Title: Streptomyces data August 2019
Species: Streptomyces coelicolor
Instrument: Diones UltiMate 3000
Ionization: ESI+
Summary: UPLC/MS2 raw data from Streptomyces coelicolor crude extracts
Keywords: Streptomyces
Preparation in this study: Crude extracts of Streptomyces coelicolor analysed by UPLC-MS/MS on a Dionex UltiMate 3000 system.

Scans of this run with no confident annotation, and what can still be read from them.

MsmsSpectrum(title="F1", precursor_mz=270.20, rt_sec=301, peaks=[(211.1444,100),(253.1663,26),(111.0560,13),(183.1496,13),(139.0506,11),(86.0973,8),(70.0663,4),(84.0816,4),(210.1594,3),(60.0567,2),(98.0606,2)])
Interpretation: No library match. No confident formula. Low-mass fragments fit 86.0973 C5H12N+.

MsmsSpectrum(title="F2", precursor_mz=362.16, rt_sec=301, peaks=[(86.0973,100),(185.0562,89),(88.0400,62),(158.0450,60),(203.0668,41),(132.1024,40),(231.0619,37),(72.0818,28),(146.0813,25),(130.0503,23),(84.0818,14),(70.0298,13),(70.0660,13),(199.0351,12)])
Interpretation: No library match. No confident formula. Low-mass fragments fit 146.0813 C6H12NO3+, 88.0400 C3H6NO2+, 86.0973 C5H12N+, 84.0818 C5H10N+, 72.0818 C4H10N+, 70.0660 C4H8N+, 70.0298 C3H4NO+. Often a marker: 86.0973 (leucine or isoleucine immonium); isomers are possible.

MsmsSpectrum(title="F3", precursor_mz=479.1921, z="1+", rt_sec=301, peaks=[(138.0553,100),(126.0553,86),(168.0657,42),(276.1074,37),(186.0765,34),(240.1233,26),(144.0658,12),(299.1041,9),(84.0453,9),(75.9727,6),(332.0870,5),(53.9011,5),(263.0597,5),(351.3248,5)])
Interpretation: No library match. No confident formula. Low-mass fragments fit 84.0453 C4H6NO+.

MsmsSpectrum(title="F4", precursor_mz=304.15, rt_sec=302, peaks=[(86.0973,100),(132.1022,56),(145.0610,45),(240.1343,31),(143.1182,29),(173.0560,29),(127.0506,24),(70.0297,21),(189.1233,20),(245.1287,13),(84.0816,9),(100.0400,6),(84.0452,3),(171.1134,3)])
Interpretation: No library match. No confident formula. Low-mass fragments fit 86.0973 C5H12N+, 84.0816 C5H10N+, 70.0297 C3H4NO+. Often a marker: 86.0973 (leucine or isoleucine immonium); isomers are possible.

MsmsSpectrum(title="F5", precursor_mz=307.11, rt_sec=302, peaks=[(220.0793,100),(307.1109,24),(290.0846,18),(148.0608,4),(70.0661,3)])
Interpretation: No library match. No confident formula.

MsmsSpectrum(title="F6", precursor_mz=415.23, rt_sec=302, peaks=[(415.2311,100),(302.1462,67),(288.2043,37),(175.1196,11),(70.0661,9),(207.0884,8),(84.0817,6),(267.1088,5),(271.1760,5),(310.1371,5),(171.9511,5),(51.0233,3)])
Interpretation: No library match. No confident formula. Low-mass fragments fit 84.0817 C5H10N+, 70.0661 C4H8N+.

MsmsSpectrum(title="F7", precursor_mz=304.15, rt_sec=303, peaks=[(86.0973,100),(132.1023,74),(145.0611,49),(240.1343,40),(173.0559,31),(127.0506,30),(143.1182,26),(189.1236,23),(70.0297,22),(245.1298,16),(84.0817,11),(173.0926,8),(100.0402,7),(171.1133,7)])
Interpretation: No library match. No confident formula. Low-mass fragments fit 100.0402 C4H6NO2+, 86.0973 C5H12N+, 84.0817 C5H10N+, 70.0297 C3H4NO+. Often a marker: 86.0973 (leucine or isoleucine immonium); isomers are possible.

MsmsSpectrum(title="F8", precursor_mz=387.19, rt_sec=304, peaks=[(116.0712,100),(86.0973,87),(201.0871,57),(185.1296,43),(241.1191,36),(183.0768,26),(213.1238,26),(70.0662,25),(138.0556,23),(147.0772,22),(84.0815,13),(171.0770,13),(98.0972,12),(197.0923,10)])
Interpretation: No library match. No confident formula. Low-mass fragments fit 116.0712 C5H10NO2+, 98.0972 C6H12N+, 86.0973 C5H12N+, 84.0815 C5H10N+, 70.0662 C4H8N+. Often a marker: 86.0973 (leucine or isoleucine immonium), 70.0662 (proline immonium); isomers are possible.
